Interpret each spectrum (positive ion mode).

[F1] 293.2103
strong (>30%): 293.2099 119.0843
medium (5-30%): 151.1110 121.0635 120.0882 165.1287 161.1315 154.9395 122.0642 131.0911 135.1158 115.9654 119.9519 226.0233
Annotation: Best ion formula, uncertain: C18H29O3+. RT 5.4 min.

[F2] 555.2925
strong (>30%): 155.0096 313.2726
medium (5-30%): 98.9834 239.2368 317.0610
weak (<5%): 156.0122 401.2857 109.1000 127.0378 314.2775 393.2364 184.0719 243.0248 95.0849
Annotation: Probably LPI 16:0, C25H49O12P, as [M+H-H2O]+. RT 5.5 min.
Annotated peaks: m/z 98.9834 H4O4P+; m/z 109.1000 C8H13+; m/z 127.0378 C6H7O3+; m/z 155.0096 C3H8O5P+; m/z 239.2368 C16H31O+; m/z 313.2726 C19H37O3+; m/z 317.0610 C9H18O10P+; m/z 401.2857 C22H41O6+

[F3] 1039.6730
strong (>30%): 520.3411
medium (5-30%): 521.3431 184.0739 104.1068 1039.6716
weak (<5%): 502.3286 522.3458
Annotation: Best ion formula, uncertain: C52H101N2O14P2+. Some main peaks are unassigned, so the spectrum may be mixed. RT 5.7 min.

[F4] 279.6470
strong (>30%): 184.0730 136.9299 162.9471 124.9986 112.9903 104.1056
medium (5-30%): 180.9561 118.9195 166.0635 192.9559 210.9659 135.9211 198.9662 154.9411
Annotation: Not annotated. RT 5.7 min.

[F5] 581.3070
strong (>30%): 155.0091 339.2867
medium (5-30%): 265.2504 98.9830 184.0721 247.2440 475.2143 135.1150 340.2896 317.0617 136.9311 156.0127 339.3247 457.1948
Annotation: Probably LPI 18:1, C27H51O12P, as [M+H-H2O]+. RT 5.8 min.
Annotated peaks: m/z 98.9830 H4O4P+; m/z 135.1150 C10H15+; m/z 155.0091 C3H8O5P+; m/z 265.2504 C18H33O+; m/z 339.2867 C21H39O3+; m/z 339.3247 C22H43O2+

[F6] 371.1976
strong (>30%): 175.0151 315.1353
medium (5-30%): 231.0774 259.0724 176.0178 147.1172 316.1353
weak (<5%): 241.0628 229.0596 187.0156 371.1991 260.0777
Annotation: Ion C19H32O5P+, likely [M+H]+ of C19H31O5P; structure open. RT 5.8 min.
Annotated peaks: m/z 147.1172 C11H15+; m/z 175.0151 C6H8O4P+; m/z 231.0774 C10H16O4P+; m/z 259.0724 C11H16O5P+; m/z 315.1353 C15H24O5P+; m/z 371.1991 precursor
Structure candidates for C19H31O5P [M+H]+, most likely first: 0.15 CC1(CO)COP(=O)(Oc2ccc(C(C)(C)C)cc2C(C)(C)C)OC1 (in silico); 0.85 not listed

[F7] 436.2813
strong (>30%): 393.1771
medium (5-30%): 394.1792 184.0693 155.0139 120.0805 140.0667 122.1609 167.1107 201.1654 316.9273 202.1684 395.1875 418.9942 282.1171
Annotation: Best ion formula, uncertain: C21H43NO6P+. This scan alone may not settle the call. Some main peaks are unassigned, so the spectrum may be mixed. RT 5.8 min.

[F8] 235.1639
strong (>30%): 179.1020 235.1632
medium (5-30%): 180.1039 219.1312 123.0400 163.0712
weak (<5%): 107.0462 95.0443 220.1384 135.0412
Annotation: Losses from the precursor: C4H8 to 179.1020. Candidate ion formulas, none certain: C10H23N2O4+ 0.24. RT 6.1 min.

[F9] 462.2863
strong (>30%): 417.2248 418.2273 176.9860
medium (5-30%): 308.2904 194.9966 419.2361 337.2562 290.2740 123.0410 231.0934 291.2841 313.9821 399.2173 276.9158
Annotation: Losses from the precursor: C2H7N to 417.2248. RT 6.1 min.

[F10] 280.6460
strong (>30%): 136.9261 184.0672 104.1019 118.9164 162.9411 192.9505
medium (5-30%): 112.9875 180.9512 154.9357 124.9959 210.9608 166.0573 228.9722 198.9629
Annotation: Reads as inorganic or metal-containing ion. RT 6.2 min.

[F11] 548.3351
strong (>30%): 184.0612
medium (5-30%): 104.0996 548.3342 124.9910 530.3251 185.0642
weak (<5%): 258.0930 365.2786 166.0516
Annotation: Best ion formula, uncertain: C24H51O13+. What was isolated is the M+1 isotope of that ion. RT 6.5 min.

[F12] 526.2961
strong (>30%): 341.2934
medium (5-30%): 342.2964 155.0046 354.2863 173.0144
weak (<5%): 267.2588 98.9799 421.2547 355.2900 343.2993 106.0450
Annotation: Best ion formula, uncertain: C27H45NO7P+. Class: Glycerophospholipids. This scan alone may not settle the call. RT 6.5 min.

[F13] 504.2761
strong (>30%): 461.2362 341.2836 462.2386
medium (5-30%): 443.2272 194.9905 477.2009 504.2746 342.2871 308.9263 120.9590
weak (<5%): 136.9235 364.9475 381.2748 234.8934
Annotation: Candidate ion formulas, none certain: C28H42NO5S+ 0.11. RT 6.7 min.

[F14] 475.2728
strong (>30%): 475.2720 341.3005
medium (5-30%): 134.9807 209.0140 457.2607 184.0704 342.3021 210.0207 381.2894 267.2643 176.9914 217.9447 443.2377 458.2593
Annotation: Losses from the precursor: H2O to 457.2607. RT 7.6 min.

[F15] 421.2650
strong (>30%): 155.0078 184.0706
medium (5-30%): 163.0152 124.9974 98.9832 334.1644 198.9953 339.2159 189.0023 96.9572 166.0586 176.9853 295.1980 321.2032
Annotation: Not annotated. RT 8.1 min.

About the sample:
Sample origin: Homo sapiens
Instrument: maXis
Preparation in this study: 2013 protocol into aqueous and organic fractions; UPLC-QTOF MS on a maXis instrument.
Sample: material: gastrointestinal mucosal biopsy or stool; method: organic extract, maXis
Study: Human dataset
Accession: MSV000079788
